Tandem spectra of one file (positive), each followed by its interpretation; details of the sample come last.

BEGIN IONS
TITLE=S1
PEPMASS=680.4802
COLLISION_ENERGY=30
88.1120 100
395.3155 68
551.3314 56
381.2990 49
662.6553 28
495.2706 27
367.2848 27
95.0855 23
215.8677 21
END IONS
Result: Composition C42H67NO4P+; not identified further. This ion alone may not settle the call. The spectrum may be mixed. Eluted at 18.0 min.

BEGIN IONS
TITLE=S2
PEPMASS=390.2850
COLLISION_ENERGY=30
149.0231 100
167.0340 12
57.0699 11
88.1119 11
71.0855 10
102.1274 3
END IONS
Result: Ion formula probably C20H40NO6+. This ion alone may not settle the call. The spectrum may be mixed. Eluted at 18.0 min.
Peak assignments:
  167.0340 = C8H7O4+
  149.0231 = C8H5O3+
  88.1119 = C5H14N+
  71.0855 = C5H11+
  57.0699 = C4H9+

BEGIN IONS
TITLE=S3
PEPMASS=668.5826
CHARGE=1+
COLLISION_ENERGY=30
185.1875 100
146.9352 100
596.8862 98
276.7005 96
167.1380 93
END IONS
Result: Likely inorganic or metal-containing ion. Eluted at 18.0 min.

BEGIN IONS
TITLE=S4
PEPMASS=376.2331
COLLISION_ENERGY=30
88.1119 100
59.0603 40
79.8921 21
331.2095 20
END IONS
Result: Ion formula probably C18H34NO7+. This ion alone may not settle the call. Eluted at 18.1 min.
Peak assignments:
  88.1119 = C5H14N+

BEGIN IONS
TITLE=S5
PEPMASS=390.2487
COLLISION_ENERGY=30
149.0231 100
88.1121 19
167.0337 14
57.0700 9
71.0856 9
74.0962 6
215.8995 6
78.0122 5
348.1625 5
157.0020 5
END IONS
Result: By mass alone: 88.1121 C5H14N+, 74.0962 C4H12N+, 71.0856 C5H11+, 57.0700 C4H9+. Formula: undetermined. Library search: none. Eluted at 18.1 min.

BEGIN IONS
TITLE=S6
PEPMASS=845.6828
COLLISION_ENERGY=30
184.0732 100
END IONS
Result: [M+H]+ of PC 40:1, C48H94NO8P. The selected precursor is its M+1 isotope peak. The spectrum may be mixed. Eluted at 18.1 min.

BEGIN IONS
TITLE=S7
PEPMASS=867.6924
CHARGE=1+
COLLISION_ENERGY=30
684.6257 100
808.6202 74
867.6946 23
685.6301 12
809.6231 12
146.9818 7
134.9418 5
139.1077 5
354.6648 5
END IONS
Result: Likely the lipid SM 43:1;O3 (C48H97N2O7P, [M+Na]+). Eluted at 18.1 min.
Peak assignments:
  867.6946 = C48H97N2NaO7P+ (precursor)
  684.6257 = C43H83NNaO3+ loss of C5H14NO4P
  146.9818 = C2H5NaO4P+

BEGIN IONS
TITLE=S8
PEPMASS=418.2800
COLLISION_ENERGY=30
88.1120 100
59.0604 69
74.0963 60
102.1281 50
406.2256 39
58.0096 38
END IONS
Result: Ion formula probably C21H40NO7+. This scan alone may not settle the call. The spectrum may be mixed. Eluted at 18.1 min.
Peak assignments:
  102.1281 = C6H16N+
  88.1120 = C5H14N+
  74.0963 = C4H12N+

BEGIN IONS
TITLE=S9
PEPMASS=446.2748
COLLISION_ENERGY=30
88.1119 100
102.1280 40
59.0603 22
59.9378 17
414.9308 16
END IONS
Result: By mass alone: 102.1280 C6H16N+, 88.1119 C5H14N+, 59.0603 C2H7N2+. Formula: undetermined. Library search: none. The spectrum may be mixed. Eluted at 18.1 min.

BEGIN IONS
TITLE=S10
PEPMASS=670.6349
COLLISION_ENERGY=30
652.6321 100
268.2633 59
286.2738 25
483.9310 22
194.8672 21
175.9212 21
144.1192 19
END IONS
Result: Composition C41H84NO5+; not identified further. This scan alone may not settle the call. Eluted at 18.1 min.

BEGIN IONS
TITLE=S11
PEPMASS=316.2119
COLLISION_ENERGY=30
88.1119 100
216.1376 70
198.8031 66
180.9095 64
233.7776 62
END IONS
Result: Ion formula probably C16H30NO5+. Much of the strong signal is not assigned to this ion. The spectrum may be mixed. Eluted at 18.1 min.

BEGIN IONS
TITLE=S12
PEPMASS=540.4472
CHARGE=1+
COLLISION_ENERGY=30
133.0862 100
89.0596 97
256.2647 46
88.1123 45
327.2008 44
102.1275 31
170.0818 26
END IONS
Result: Ion formula probably C28H62NO8+. Likely class: Organooxygen compounds. The spectrum may be mixed. Eluted at 18.1 min.
Peak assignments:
  327.2008 = C14H31O8+
  170.0818 = C8H12NO3+

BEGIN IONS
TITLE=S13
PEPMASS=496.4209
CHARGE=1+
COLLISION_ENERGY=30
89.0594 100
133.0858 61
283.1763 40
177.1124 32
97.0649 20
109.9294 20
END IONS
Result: Ion C26H58NO7+, likely [M+NH4]+ of C26H54O7; structure open. Likely class: Organooxygen compounds. Eluted at 18.1 min.
Possible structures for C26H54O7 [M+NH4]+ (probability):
  3,6,9,12,15,18-Hexaoxadotriacontan-1-ol, CCCCCCCCCCCCCCOCCOCCOCCOCCOCCOCCO (30%)
  CCCCCCCCCCCCC(C)OCCOCCOCCOCCOCCOCCO (in silico) (7%)
  not listed (63%)
Peak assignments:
  97.0649 = C6H9O+

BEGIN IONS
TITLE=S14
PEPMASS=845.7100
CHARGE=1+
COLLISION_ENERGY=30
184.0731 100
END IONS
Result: Ion formula probably C48H98N2O7P+. Eluted at 18.1 min.
Peak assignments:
  184.0731 = C5H15NO4P+

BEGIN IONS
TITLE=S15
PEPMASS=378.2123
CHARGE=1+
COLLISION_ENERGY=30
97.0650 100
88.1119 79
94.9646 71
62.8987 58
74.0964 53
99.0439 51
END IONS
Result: Composition C17H32NO8+; not identified further. This scan alone may not settle the call. Eluted at 18.1 min.
Peak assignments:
  99.0439 = C5H7O2+
  97.0650 = C6H9O+

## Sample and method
Instrument: Thermo Orbitrap ID-X Tribrid
Sample: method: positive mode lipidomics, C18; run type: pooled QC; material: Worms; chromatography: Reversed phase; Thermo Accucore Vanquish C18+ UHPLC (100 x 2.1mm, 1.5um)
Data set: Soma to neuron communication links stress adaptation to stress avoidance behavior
